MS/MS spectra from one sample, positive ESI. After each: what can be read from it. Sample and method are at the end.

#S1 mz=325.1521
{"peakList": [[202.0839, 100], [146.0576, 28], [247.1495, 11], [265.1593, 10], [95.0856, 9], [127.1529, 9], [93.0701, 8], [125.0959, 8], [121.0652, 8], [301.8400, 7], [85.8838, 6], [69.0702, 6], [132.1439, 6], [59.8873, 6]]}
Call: Ion formula probably C17H22N2NaO3+. A better scan would help confirm this. Confidence 0.77. Elutes at 3.2 min.

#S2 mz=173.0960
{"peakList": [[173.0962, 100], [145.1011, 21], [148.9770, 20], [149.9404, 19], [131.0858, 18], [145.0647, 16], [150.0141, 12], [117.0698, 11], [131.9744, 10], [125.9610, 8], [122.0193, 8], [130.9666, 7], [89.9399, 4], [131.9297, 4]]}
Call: Composition C12H13O+; not identified further. A better scan would help confirm this. Elutes at 3.2 min.

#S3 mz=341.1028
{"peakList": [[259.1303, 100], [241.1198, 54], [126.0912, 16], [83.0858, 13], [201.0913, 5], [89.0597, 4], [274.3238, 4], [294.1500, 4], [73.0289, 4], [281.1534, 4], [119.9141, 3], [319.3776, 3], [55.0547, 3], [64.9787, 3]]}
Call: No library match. No confident formula. Fragments with one fitting formula: 83.0858 C6H11+. Elutes at 3.2 min.

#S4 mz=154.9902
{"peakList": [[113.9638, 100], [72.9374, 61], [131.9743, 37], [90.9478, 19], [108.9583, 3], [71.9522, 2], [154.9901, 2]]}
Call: Reads as inorganic or metal-containing ion. Confidence 0.80. Elutes at 3.3 min.

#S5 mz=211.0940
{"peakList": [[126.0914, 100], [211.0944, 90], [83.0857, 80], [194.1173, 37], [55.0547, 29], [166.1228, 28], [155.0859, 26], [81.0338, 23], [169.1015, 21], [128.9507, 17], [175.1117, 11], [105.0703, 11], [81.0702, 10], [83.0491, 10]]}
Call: Peaks explained: 105.0703 C8H9+, 83.0857 C6H11+, 83.0491 C5H7O+, 81.0702 C6H9+, 81.0338 C5H5O+, 55.0547 C4H7+. Ion formula probably C9H16NaO4+. Elutes at 3.2 min.

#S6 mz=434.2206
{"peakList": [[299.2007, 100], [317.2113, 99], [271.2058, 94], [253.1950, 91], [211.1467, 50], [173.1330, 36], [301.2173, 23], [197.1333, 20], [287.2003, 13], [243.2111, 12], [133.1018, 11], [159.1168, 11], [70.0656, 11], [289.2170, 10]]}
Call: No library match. No confident formula. Fragments with one fitting formula: 173.1330 C13H17+, 159.1168 C12H15+, 133.1018 C10H13+, 70.0656 C4H8N+. Elutes at 3.3 min.

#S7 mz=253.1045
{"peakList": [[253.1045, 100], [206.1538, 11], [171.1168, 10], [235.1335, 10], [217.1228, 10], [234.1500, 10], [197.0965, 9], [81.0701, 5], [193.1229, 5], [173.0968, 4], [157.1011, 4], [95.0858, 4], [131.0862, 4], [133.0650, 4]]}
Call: Ion formula probably C11H18NaO5+. This ion alone may not settle the call. Elutes at 3.1 min.

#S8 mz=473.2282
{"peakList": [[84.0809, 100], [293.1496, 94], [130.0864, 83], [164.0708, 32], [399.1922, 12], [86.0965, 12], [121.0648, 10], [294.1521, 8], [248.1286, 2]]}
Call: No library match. Ranked ion formulas (unconfirmed): C25H33N2O7+ (86% of fragment height). Assuming C25H33N2O7+: main product ions: 293.1496 C15H21N2O4+, 84.0809 C5H10N+. Elutes at 3.1 min.

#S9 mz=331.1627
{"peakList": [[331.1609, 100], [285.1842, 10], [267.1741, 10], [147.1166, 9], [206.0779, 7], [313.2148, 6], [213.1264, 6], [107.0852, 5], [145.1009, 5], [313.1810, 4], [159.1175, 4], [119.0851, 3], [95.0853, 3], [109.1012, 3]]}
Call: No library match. No confident formula. Fragments with one fitting formula: 159.1175 C12H15+, 147.1166 C11H15+, 145.1009 C11H13+, 119.0851 C9H11+, 109.1012 C8H13+, 107.0852 C8H11+, 95.0853 C7H11+. Elutes at 3.3 min.

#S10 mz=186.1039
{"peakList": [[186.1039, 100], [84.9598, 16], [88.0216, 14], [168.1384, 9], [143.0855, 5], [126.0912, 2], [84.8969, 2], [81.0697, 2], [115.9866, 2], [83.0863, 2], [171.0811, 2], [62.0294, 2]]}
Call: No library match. No confident formula. Fragments with one fitting formula: 143.0855 C11H11+, 83.0863 C6H11+, 81.0697 C6H9+. Elutes at 3.1 min.

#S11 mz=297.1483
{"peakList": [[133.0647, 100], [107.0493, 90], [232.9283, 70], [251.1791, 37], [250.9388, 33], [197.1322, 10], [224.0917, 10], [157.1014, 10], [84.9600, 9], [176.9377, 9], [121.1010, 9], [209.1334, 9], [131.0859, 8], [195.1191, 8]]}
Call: Fragment formulas: 209.1334 C16H17+, 197.1322 C15H17+, 157.1014 C12H13+, 133.0647 C9H9O+, 121.1010 C9H13+, 107.0493 C7H7O+. Ion C19H21O3+, likely [M+H]+ of C19H20O3; structure open. Confidence 0.71. Elutes at 3.1 min.

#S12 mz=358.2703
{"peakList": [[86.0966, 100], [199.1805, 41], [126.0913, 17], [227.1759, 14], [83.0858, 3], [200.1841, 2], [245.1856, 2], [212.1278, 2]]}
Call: Main product ions: 199.1805 C11H23N2O+, 86.0966 C5H12N+. Ion C18H36N3O4+, likely [M+H]+ of C18H35N3O4; structure open. Confidence 0.97. Elutes at 3.1 min.
Candidates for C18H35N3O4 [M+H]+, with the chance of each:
  Leu-leu-leu, CC(C)CC(N)C(=O)NC(CC(C)C)C(=O)NC(CC(C)C)C(=O)O (15%)
  Ile-Ile-Ile, CCC(C)C(N)C(=O)NC(C(=O)NC(C(=O)O)C(C)CC)C(C)CC (4%)
  not listed (81%)

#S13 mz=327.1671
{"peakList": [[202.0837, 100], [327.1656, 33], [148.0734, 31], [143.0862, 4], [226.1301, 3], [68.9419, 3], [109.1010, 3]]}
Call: Assigned ions: 202.0837 C10H13NNaO2+, 148.0734 C7H11NNaO+. Ion formula probably C17H24N2NaO3+. Confidence 0.76. Elutes at 3.3 min.

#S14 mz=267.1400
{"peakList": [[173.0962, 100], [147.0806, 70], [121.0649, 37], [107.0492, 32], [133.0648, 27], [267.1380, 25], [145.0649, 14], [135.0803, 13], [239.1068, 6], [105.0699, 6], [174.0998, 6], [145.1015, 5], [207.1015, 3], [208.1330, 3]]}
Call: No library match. No confident formula. Fragments with one fitting formula: 145.1015 C11H13+, 121.0649 C8H9O+, 107.0492 C7H7O+, 105.0699 C8H9+. Elutes at 3.2 min.

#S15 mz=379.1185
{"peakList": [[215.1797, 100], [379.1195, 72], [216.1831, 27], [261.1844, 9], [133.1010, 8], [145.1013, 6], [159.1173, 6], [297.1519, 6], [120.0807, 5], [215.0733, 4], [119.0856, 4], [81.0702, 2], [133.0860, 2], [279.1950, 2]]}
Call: Ion C17H24NaO6S+, likely [M+Na]+ of C17H24O6S; structure open. This ion alone may not settle the call. Confidence 0.86. Elutes at 3.3 min.

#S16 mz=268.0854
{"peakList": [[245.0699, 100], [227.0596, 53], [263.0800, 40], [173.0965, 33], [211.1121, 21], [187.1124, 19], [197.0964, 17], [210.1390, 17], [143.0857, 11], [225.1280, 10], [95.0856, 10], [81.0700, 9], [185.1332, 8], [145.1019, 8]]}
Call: Likely calcium adduct ion: CaC11H18NO4+. Confidence 0.61. Elutes at 3.3 min.

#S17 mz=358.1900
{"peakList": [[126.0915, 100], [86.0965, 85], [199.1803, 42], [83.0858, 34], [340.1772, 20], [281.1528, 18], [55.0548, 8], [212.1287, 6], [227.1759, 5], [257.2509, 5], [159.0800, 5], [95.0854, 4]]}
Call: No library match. No confident formula. Fragments with one fitting formula: 126.0915 C7H12NO+, 86.0965 C5H12N+, 83.0858 C6H11+, 55.0548 C4H7+. Possible markers: 86.0965 (leucine or isoleucine immonium). Elutes at 3.2 min.

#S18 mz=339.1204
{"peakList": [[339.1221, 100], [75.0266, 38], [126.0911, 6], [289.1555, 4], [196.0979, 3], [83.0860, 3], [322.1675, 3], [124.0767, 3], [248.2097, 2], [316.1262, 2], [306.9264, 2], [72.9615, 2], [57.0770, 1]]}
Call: Composition C18H20NaO5+; not identified further. This ion alone may not settle the call. Elutes at 3.3 min.

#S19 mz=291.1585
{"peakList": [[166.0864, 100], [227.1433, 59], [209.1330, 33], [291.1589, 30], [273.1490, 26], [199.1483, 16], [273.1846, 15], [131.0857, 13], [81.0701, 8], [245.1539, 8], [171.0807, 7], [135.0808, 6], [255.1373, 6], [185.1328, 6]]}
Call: Fragment formulas: 273.1490 C17H21O3+, 227.1433 C16H19O+, 209.1330 C16H17+. Ion formula probably C17H23O4+. Confidence 0.80. Elutes at 3.1 min.

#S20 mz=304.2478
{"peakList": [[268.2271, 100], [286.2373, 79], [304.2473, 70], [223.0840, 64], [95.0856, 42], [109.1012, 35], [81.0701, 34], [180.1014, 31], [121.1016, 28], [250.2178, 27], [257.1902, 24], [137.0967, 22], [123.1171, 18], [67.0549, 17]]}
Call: Fragments: 286.2373 C16H32NO3+, 268.2271 C16H30NO2+, 109.1012 C8H13+, 95.0856 C7H11+. Ion formula probably C16H34NO4+. Confidence 0.50. Elutes at 3.1 min.

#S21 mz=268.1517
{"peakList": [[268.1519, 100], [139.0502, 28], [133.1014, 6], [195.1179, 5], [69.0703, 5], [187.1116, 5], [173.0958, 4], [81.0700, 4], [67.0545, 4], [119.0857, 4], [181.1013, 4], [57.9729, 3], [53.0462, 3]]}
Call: Composition C12H23NNaO4+; not identified further. This ion alone may not settle the call. Elutes at 3.1 min.

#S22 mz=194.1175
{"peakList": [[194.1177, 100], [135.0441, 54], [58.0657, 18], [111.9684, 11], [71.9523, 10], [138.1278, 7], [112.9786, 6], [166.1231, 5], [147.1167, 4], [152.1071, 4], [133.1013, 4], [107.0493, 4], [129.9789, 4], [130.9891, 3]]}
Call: Assigned ions: 166.1231 C10H16NO+, 138.1278 C9H16N+, 135.0441 C8H7O2+, 58.0657 C3H8N+. Ion C11H16NO2+, likely [M]+ of C11H16NO2; structure open. Confidence 0.78. Elutes at 3.1 min.
Candidates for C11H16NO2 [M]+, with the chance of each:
  (4-carboxyphenyl)methyl-trimethylazanium, C[N+](C)(C)Cc1ccc(C(=O)O)cc1 (48%)
  (3-carboxyphenyl)methyl-trimethylazanium, C[N+](C)(C)Cc1cccc(C(=O)O)c1 (3%)
  not listed (49%)

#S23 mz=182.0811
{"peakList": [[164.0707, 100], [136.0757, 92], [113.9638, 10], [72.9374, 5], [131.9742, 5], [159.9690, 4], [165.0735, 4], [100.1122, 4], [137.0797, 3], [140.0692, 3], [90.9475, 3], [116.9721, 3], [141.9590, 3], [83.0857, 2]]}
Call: Fragments: 164.0707 C9H10NO2+, 136.0757 C8H10NO+. Ion C9H12NO3+, likely [M+H]+ of C9H11NO3; structure open. Confidence 0.87. Elutes at 3.1 min.
Candidates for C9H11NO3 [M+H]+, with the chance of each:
  Tyrosine, NC(Cc1ccc(O)cc1)C(=O)O (13%)
  not listed (87%)

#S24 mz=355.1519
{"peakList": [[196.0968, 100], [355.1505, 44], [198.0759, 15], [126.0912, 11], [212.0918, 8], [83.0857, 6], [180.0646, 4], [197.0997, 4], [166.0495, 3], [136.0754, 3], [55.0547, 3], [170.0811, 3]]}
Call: Ion formula probably C19H24NaO5+. This ion alone may not settle the call. Much of the strong signal is not assigned to this ion. Elutes at 3.1 min.

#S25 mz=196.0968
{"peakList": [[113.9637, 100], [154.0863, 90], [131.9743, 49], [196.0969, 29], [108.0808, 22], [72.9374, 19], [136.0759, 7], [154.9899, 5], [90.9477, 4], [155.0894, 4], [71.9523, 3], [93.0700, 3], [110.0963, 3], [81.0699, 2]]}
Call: Fragment formulas: 154.0863 C8H12NO2+, 136.0759 C8H10NO+, 108.0808 C7H10N+. Ion formula probably C10H14NO3+. Much of the strong signal is not assigned to this ion. Elutes at 3.1 min.

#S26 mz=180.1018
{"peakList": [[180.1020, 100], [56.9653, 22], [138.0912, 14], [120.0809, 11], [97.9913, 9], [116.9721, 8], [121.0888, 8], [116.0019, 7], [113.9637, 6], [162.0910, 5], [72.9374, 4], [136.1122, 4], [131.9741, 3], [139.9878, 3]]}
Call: Composition C10H14NO2+; not identified further. A better scan would help confirm this. Elutes at 3.2 min.

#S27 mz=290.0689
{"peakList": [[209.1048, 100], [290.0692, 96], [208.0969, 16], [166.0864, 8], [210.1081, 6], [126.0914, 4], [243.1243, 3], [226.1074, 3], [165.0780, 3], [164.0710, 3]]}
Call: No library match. Ranked ion formulas (unconfirmed): C11H16NO6S+ (80% of fragment height). Top candidate: [M+H]+ of C11H15NO6S. Assuming C11H16NO6S+: peaks explained: 208.0969 C11H14NO3+, 166.0864 C9H12NO2+. Elutes at 3.1 min.

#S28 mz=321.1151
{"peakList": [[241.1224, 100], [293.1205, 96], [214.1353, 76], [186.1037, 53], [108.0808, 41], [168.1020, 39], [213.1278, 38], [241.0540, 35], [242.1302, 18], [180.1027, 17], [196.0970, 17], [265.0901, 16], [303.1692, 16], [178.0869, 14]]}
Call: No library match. No confident formula. Precursor loses CO to 293.1205. Fragments with one fitting formula: 108.0808 C7H10N+. Elutes at 3.3 min.

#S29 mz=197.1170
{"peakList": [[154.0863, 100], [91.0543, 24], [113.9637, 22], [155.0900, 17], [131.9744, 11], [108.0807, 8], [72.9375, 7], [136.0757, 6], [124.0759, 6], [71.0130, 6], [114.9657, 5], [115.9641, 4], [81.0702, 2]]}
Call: Peaks explained: 91.0543 C7H7+, 71.0130 C3H3O2+. Ion formula probably C11H17O3+. Much of the strong signal is not assigned to this ion. Elutes at 3.1 min.

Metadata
Sample origin: Rattus norvegicus
Mass spectrometer: Q Exactive
Preparation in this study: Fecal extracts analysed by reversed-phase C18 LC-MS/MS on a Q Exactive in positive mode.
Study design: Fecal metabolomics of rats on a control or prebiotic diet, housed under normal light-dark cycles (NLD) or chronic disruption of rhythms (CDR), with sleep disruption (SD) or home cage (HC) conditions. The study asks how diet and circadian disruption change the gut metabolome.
Sample metadata: setting: chronic disruption of rhythms; material: feces; treatment: prebiotic diet
Dataset: ONR Primary - Rat - fecal
Keywords: ONR, Stool, metabolomics, sleep, GNPS
